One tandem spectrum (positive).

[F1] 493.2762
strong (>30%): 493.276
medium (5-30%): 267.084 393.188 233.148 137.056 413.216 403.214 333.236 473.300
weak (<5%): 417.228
Ion formula probably C25H42NaO8+. A better scan would help confirm this. Confidence 0.71. RT = 228 s.
Peak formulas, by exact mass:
  493.276 C25H42NaO8+ precursor
  393.188 C19H30NaO7+ loss of C6H12O
  137.056 C6H10NaO2+

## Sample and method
Species: Cyanobacteria
Acquired on: maXis
Study design: A library of fractions from cyanobacterial collections was profiled by LC-MS/MS for natural product discovery on plates 32, 33 and 34. Runs are fractions of different collections plus solvent blanks; no experimental groups are compared.
Project: Cyanobacteria Plate 32 33 34
Keywords: cyanobacterial extracts
